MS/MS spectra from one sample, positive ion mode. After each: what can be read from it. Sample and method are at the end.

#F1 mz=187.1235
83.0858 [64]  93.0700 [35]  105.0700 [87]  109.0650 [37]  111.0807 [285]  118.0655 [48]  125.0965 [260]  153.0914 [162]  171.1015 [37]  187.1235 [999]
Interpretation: Tentative composition C12H15N2+. tR 2.4 min.

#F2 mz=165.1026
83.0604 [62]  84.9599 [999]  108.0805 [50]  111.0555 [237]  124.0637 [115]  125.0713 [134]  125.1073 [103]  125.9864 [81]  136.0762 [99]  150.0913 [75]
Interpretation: The ion is C9H13N2O+. This scan alone may not settle the call. Some main peaks are unassigned, so the spectrum may be mixed. tR 2.4 min.

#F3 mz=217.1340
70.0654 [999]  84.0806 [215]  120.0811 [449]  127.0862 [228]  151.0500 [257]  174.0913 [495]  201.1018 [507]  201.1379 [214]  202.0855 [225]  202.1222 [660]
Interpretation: Tentative composition C13H17N2O+. tR 2.3 min.
Peak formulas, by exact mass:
m/z 201.1018 C12H13N2O+ loss of CH4
m/z 174.0913 C11H12NO+ loss of C2H5N
m/z 127.0862 C6H11N2O+ loss of C7H6
m/z 120.0811 C8H10N+ loss of C5H7NO
m/z 84.0806 C5H10N+ loss of C8H7NO
m/z 70.0654 C4H8N+ loss of C9H9NO

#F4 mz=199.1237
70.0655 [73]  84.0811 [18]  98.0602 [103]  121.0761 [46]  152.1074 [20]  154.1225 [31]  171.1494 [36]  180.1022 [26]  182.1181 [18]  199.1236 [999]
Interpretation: Tentative composition C13H15N2+. This ion alone may not settle the call. tR 2.3 min.

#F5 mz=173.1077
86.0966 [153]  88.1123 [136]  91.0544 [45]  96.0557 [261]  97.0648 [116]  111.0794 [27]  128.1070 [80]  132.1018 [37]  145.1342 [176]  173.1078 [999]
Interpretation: Tentative composition C11H13N2+. This scan alone may not settle the call. tR 2.2 min.

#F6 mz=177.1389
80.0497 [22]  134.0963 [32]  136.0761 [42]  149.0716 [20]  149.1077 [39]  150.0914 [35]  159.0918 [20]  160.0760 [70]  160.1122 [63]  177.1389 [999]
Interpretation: Ion C11H17N2+, likely [M+H]+ of C11H16N2; structure open. tR 2.4 min.

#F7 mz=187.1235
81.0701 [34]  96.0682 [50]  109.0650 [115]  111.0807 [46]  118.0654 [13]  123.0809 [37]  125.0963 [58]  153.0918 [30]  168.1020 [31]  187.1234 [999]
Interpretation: Tentative composition C12H15N2+. This ion alone may not settle the call. tR 2.3 min.

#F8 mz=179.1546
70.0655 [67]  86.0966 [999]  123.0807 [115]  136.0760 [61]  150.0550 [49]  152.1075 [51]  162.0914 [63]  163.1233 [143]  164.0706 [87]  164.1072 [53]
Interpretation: The ion is C11H19N2+. This scan alone may not settle the call. tR 2.3 min.
Peak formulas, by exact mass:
m/z 163.1233 C10H15N2+ loss of CH4
m/z 86.0966 C5H12N+ loss of C6H7N
m/z 70.0655 C4H8N+ loss of C7H11N

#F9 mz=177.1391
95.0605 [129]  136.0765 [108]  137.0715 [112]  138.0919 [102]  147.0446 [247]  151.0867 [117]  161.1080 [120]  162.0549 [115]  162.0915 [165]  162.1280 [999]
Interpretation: Tentative composition C11H17N2+. tR 2.2 min.

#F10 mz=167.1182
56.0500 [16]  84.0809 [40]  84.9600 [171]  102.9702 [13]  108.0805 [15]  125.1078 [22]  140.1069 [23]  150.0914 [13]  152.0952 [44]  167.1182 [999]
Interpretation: Ion C9H15N2O+, likely [M+H]+ of C9H14N2O; structure open. tR 2.2 min.

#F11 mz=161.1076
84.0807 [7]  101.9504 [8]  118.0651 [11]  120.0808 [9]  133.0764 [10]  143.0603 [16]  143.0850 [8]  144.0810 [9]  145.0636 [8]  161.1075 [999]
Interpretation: The ion is C10H13N2+. This scan alone may not settle the call. tR 2.3 min.
Peak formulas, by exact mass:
m/z 161.1075 C10H13N2+ (precursor)
m/z 144.0810 C10H10N+ loss of NH3
m/z 133.0764 C8H9N2+ loss of C2H4
m/z 120.0808 C8H10N+ loss of C2H3N
m/z 118.0651 C8H8N+ loss of C2H5N
m/z 84.0807 C5H10N+ loss of C5H3N

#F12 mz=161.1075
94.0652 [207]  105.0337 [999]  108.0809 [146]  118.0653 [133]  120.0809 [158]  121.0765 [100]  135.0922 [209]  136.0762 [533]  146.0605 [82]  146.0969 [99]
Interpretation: Tentative composition C10H13N2+. This scan alone may not settle the call. Some main peaks are unassigned, so the spectrum may be mixed. tR 2.3 min.

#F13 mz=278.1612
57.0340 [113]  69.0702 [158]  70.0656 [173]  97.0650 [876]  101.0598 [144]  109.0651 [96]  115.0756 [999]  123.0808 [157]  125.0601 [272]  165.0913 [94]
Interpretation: Ion C12H24NO6+, likely [M+NH4]+ of C12H20O6; structure open. tR 2.3 min.
Peak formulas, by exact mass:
m/z 165.0913 C10H13O2+ loss of C2H11NO4
m/z 125.0601 C7H9O2+ loss of C5H15NO4
m/z 123.0808 C8H11O+ loss of C4H13NO5
m/z 115.0756 C6H11O2+ loss of C6H13NO4
m/z 109.0651 C7H9O+ loss of C5H15NO5
m/z 101.0598 C5H9O2+ loss of C7H15NO4
m/z 97.0650 C6H9O+ loss of C6H15NO5
m/z 69.0702 C5H9+
m/z 57.0340 C3H5O+

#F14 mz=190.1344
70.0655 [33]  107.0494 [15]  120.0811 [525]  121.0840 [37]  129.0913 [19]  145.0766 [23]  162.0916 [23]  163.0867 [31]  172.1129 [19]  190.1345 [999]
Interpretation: The ion is C11H16N3+. This scan alone may not settle the call. tR 2.2 min.
Peak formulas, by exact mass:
m/z 190.1345 C11H16N3+ (precursor)
m/z 145.0766 C9H9N2+ loss of C2H7N
m/z 120.0811 C8H10N+ loss of C3H6N2
m/z 70.0655 C4H8N+ loss of C7H8N2

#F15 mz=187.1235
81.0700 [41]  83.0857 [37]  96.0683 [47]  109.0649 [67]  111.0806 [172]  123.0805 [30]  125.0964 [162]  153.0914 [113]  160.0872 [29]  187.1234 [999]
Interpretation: Tentative composition C12H15N2+. This ion alone may not settle the call. tR 2.3 min.

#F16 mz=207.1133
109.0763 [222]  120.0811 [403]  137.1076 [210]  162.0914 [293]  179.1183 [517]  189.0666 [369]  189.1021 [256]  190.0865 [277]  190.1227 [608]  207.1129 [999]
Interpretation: The ion is C11H15N2O2+. tR 2.3 min.
Peak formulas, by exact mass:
m/z 207.1129 C11H15N2O2+ (precursor)
m/z 190.0865 C11H12NO2+ loss of NH3
m/z 189.1021 C11H13N2O+ loss of H2O
m/z 179.1183 C10H15N2O+ loss of CO
m/z 162.0914 C10H12NO+ loss of CH3NO
m/z 137.1076 C8H13N2+ loss of C3H2O2
m/z 120.0811 C8H10N+ loss of C3H5NO2
m/z 109.0763 C6H9N2+ loss of C5H6O2

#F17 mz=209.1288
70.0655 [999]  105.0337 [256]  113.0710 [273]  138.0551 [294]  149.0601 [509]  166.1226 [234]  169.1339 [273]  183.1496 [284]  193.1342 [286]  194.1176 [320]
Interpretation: The ion is C11H17N2O2+. This scan alone may not settle the call. tR 2.3 min.
Peak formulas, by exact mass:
m/z 166.1226 C10H16NO+ loss of HNCO
m/z 149.0601 C9H9O2+ loss of C2H8N2
m/z 138.0551 C7H8NO2+ loss of C4H9N
m/z 113.0710 C5H9N2O+ loss of C6H8O
m/z 105.0337 C7H5O+ loss of C4H12N2O
m/z 70.0655 C4H8N+ loss of C7H9NO2

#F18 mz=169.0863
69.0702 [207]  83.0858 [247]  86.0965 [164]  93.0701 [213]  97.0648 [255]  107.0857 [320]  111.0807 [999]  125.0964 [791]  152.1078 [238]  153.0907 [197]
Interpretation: Neutral losses: CO2 to 125.0964, C3H2O3 to 83.0858. Small ions: 125.0964 C8H13O+, 111.0807 C7H11O+, 107.0857 C8H11+, 97.0648 C6H9O+, 93.0701 C7H9+, 83.0858 C6H11+, 69.0702 C5H9+. tR 2.3 min.

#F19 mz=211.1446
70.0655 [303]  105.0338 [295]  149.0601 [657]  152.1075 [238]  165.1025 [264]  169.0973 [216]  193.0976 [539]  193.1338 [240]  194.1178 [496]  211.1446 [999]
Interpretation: Ion C11H19N2O2+, likely [M+H]+ of C11H18N2O2; structure open. tR 2.2 min.
Peak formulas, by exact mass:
m/z 211.1446 C11H19N2O2+ (precursor)
m/z 194.1178 C11H16NO2+ loss of NH3
m/z 193.1338 C11H17N2O+ loss of H2O
m/z 169.0973 C8H13N2O2+ loss of C3H6
m/z 165.1025 C9H13N2O+ loss of C2H6O
m/z 152.1075 C9H14NO+ loss of C2H5NO
m/z 105.0338 C7H5O+ loss of C4H14N2O
m/z 70.0655 C4H8N+ loss of C7H11NO2

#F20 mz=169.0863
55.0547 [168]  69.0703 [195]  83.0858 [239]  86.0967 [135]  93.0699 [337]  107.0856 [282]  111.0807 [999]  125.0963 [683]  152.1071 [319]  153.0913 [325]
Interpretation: Neutral losses: CO2 to 125.0963, C3H2O3 to 83.0858. Small ions: 125.0963 C8H13O+, 111.0807 C7H11O+, 107.0856 C8H11+, 93.0699 C7H9+, 83.0858 C6H11+, 69.0703 C5H9+, 55.0547 C4H7+. tR 2.2 min.

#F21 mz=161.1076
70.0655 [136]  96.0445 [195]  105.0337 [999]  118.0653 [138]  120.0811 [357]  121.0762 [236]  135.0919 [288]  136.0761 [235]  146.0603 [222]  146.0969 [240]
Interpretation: Tentative composition C10H13N2+. This scan alone may not settle the call. Some main peaks are unassigned, so the spectrum may be mixed. tR 2.2 min.

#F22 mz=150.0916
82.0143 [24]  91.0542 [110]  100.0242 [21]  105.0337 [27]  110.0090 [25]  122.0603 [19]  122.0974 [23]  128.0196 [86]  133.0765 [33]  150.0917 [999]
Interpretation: Ion C9H12NO+, likely [M+H]+ of C9H11NO; structure open. tR 2.4 min.

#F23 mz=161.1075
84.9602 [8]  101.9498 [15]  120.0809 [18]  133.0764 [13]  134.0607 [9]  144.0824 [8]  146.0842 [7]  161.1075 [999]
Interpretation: The ion is C10H13N2+. tR 2.2 min.

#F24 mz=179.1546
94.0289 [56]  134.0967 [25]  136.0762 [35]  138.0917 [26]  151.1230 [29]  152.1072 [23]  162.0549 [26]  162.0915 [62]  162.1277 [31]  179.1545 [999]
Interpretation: Tentative composition C11H19N2+. tR 2.4 min.

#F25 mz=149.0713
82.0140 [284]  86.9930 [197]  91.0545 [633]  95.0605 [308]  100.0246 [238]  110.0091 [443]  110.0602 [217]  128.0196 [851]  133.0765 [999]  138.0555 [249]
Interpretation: Tentative composition C8H9N2O+. Some main peaks are unassigned, so the spectrum may be mixed. tR 2.4 min.

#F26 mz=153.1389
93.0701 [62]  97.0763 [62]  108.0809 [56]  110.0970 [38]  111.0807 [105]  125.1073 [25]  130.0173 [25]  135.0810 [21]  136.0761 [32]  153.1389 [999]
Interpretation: Tentative composition C9H17N2+. tR 2.2 min.
Peak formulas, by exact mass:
m/z 153.1389 C9H17N2+ (precursor)
m/z 125.1073 C7H13N2+ loss of C2H4
m/z 110.0970 C7H12N+ loss of C2H5N
m/z 108.0809 C7H10N+ loss of C2H7N
m/z 97.0763 C5H9N2+ loss of C4H8
m/z 93.0701 C7H9+ loss of C2H8N2

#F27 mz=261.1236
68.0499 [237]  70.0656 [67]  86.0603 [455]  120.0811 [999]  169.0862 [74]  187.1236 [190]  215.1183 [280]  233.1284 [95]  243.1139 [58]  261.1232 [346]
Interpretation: [M+H]+ of C14H16N2O3; probably cyclo(-L-Phe-D-6-Hyp), O=C1C(Cc2ccccc2)N=C(O)C2(O)CCCN12 or a near isomer. Likely class: Carboxylic acids and derivatives. tR 2.2 min.
Structure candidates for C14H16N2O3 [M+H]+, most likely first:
cyclo(Phe-4-Hyp), O=C1C(Cc2ccccc2)N=C(O)C2CC(O)CN12: 0.30
cyclo(-L-Phe-D-6-Hyp), O=C1C(Cc2ccccc2)N=C(O)C2(O)CCCN12: 0.22
O=C1NC(Cc2ccccc2)C(=O)N2CCC(O)C12: 0.08
3S-hydroxylcyclo(S-Pro-S-Phe), O=C1NC(Cc2ccccc2)C(=O)N2C(O)CCC12: 0.06
other: 0.34
Peak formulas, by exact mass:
m/z 261.1232 C14H17N2O3+ (precursor)
m/z 243.1139 C14H15N2O2+ loss of H2O
m/z 233.1284 C13H17N2O2+ loss of CO
m/z 215.1183 C13H15N2O+ loss of CH2O2
m/z 187.1236 C12H15N2+ loss of C2H2O3
m/z 169.0862 C9H13O3+ loss of C5H4N2
m/z 120.0811 C8H10N+ loss of C6H7NO3
m/z 86.0603 C4H8NO+ loss of C10H9NO2
m/z 70.0656 C4H8N+ loss of C10H9NO3
m/z 68.0499 C4H6N+ loss of C10H11NO3

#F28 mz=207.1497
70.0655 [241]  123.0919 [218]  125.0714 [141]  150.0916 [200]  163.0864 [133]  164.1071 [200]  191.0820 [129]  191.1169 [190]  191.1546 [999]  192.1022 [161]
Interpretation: Tentative composition C12H19N2O+. This scan alone may not settle the call. tR 2.2 min.

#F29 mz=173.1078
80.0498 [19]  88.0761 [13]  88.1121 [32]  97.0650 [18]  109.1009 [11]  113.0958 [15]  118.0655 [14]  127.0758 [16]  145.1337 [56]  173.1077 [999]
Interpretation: The ion is C11H13N2+. This scan alone may not settle the call. tR 2.2 min.

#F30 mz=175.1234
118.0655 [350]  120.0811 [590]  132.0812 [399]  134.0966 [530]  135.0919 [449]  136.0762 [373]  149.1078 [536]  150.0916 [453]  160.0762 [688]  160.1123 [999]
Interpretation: The ion is C11H15N2+. tR 2.3 min.
Peak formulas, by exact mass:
m/z 149.1078 C9H13N2+ loss of C2H2
m/z 135.0919 C8H11N2+ loss of C3H4
m/z 134.0966 C9H12N+ loss of C2H3N
m/z 132.0812 C9H10N+ loss of C2H5N
m/z 120.0811 C8H10N+ loss of C3H5N
m/z 118.0655 C8H8N+ loss of C3H7N

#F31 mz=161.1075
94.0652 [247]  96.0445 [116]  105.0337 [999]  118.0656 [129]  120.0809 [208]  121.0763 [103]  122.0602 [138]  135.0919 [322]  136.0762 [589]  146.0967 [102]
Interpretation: Tentative composition C10H13N2+. This scan alone may not settle the call. Some main peaks are unassigned, so the spectrum may be mixed. tR 2.3 min.

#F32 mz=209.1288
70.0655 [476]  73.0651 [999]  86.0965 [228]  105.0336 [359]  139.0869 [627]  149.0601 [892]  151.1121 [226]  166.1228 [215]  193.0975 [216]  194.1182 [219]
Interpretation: Tentative composition C11H17N2O2+. This scan alone may not settle the call. tR 2.4 min.
Peak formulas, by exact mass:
m/z 193.0975 C10H13N2O2+ loss of CH4
m/z 166.1228 C10H16NO+ loss of HNCO
m/z 151.1121 C10H15O+ loss of CH2N2O
m/z 149.0601 C9H9O2+ loss of C2H8N2
m/z 139.0869 C7H11N2O+ loss of C4H6O
m/z 105.0336 C7H5O+ loss of C4H12N2O
m/z 86.0965 C5H12N+ loss of C6H5NO2
m/z 73.0651 C4H9O+ loss of C7H8N2O
m/z 70.0655 C4H8N+ loss of C7H9NO2

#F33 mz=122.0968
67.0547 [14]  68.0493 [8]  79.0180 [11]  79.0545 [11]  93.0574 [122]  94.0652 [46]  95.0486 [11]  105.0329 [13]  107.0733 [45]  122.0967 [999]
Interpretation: Ion C8H12N+, likely [M+H]+ of C8H11N; structure open. tR 2.3 min.
Structure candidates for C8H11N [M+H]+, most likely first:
N-ethylaniline, CCNc1ccccc1: 0.15
4-ethylaniline, CCc1ccc(N)cc1: 0.08
other: 0.77
Peak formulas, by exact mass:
m/z 122.0967 C8H12N+ (precursor)
m/z 107.0733 C7H9N+•
m/z 94.0652 C6H8N+ loss of C2H4
m/z 93.0574 C6H7N+•
m/z 79.0545 C6H7+ loss of C2H5N
m/z 68.0493 C4H6N+ loss of C4H6
m/z 67.0547 C5H7+ loss of C3H5N

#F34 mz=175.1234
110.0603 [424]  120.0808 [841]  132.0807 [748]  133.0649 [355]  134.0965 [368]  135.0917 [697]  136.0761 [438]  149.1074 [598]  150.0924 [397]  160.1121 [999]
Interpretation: The ion is C11H15N2+. tR 2.3 min.
Peak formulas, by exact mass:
m/z 149.1074 C9H13N2+ loss of C2H2
m/z 135.0917 C8H11N2+ loss of C3H4
m/z 134.0965 C9H12N+ loss of C2H3N
m/z 132.0807 C9H10N+ loss of C2H5N
m/z 120.0808 C8H10N+ loss of C3H5N

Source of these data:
Sample origin: Homo sapiens
Mass spectrometer: Q Exactive
Material: tooth crown (enamel and dentin)
Method: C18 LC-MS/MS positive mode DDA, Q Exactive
Treatment: hydrogen peroxide bleaching
Data set: phase 3 300 human teeth samples
Tags: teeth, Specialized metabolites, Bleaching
